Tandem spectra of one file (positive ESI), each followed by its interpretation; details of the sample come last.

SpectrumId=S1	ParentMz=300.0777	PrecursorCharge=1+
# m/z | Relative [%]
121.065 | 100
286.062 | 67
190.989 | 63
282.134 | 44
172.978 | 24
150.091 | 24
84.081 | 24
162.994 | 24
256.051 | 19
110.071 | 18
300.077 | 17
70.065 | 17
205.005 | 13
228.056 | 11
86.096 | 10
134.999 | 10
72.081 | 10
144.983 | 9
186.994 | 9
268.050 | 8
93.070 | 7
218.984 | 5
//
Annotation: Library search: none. Tentative formulas, best first: C17H15ClNO2+ (68% of fragment height). By mass alone: 121.065 C8H9O+, 110.071 C5H8N3+, 93.070 C7H9+, 86.096 C5H12N+, 84.081 C5H10N+, 72.081 C4H10N+, 70.065 C4H8N+. Often a marker: 110.071 (histidine immonium), 84.081 (lysine or pipecolate immonium), 70.065 (proline immonium); isomers are possible. Retention 0.4 min.

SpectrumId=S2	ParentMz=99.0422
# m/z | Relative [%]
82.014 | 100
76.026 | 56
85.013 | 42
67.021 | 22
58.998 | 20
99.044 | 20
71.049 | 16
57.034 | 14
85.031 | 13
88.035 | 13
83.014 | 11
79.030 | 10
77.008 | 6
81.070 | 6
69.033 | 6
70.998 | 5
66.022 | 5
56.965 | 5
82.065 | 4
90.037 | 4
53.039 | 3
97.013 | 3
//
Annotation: Best ion formula, uncertain: C5H7O2+. Some main peaks are unassigned, so the spectrum may be mixed. Retention 0.6 min.

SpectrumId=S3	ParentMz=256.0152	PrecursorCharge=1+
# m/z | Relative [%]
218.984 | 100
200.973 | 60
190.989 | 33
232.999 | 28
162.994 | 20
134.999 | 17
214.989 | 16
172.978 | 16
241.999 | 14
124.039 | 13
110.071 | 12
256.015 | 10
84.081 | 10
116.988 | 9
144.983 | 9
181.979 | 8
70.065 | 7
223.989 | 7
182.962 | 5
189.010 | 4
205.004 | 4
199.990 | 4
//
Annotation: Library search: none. No confident formula. Retention 0.4 min.

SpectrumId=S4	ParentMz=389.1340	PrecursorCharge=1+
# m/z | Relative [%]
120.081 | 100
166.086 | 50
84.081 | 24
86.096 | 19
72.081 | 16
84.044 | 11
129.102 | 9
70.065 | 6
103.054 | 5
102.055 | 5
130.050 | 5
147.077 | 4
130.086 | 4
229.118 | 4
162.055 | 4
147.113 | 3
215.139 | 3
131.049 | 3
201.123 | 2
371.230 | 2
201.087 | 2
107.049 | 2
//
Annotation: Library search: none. Tentative formulas, best first: C19H21N2O7+ (98% of fragment height). If right, neutral C19H20N2O7, [M+H]+. Under C19H21N2O7+: peaks explained: 166.086 C9H12NO2+, 147.077 C5H11N2O3+, 130.086 C6H12NO2+, 130.050 C5H8NO3+, 129.102 C6H13N2O+, 120.081 C8H10N+, 103.054 C8H7+, 102.055 C4H8NO2+, 86.096 C5H12N+, 84.081 C5H10N+, 84.044 C4H6NO+, 72.081 C4H10N+, 70.065 C4H8N+. Retention 0.6 min.

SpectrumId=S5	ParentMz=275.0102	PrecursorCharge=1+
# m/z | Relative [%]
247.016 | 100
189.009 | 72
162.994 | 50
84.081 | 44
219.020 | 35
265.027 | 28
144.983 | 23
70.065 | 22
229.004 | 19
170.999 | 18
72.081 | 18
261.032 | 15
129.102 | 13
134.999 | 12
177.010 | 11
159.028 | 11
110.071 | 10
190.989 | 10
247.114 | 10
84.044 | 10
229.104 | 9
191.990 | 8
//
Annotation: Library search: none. Tentative formulas, best first: C7H12KN2O5S+ (77% of fragment height). Losses from the precursor: CO to 247.016, CH2O2 to 229.004, C3H2O3 to 189.009. By mass alone: 72.081 C4H10N+, 70.065 C4H8N+. Often a marker: 70.065 (proline immonium); isomers are possible. Retention 0.4 min.

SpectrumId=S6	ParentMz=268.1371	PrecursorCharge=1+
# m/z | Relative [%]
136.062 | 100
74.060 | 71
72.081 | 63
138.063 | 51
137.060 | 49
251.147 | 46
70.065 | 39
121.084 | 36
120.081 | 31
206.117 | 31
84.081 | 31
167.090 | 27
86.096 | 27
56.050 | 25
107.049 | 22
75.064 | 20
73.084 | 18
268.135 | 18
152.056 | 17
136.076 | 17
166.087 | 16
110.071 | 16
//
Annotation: Composition C13H19N2O4+; not identified further. Likely class: Carboxylic acids and derivatives. What was isolated is the M+1 isotope of that ion. Estimated probability 0.98. Retention 1.5 min.

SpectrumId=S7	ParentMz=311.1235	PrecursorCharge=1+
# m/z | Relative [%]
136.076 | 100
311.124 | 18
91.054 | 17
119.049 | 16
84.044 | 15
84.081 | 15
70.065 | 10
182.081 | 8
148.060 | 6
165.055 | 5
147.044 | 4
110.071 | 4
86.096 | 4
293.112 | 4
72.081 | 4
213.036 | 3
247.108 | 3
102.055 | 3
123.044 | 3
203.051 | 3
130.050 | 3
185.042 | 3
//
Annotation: Likely tyrosylglutamic acid, NC(Cc1ccc(O)cc1)C(=O)NC(CCC(=O)O)C(=O)O or a close isomer (C14H18N2O6, [M+H]+). Likely class: Carboxylic acids and derivatives. Estimated probability 0.73. Retention 0.5 min.
Fragment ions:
70.065 = C4H8N+
84.044 = C4H6NO+
84.081 = C5H10N+
86.096 = C5H12N+
91.054 = C7H7+
119.049 = C8H7O+
136.076 = C8H10NO+
147.044 = C9H7O2+
148.060 = C5H10NO4+
165.055 = C9H9O3+
182.081 = C9H12NO3+
311.124 = C14H19N2O6+ (precursor)
Ranked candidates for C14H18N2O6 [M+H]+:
tyrosylglutamic acid, NC(Cc1ccc(O)cc1)C(=O)NC(CCC(=O)O)C(=O)O: 0.73
something else: 0.27

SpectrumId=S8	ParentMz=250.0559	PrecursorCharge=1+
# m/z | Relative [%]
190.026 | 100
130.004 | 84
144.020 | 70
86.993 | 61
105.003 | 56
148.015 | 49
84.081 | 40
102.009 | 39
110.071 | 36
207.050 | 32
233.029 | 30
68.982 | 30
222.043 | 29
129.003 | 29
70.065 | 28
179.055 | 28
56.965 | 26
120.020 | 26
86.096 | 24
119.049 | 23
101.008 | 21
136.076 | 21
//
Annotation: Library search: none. No confident formula. Losses from the precursor: NH3 to 233.029, HNCO to 207.050. Retention 0.4 min.

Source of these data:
Sample origin: Mus musculus
Mass spectrometer: Q Exactive
Treatment: Trypanosoma cruzi infection
Material: colon contents
Method: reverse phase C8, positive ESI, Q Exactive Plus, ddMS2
Time: 89 days post infection
Project: Mice GIMap Large-Intestine Positive
MassIVE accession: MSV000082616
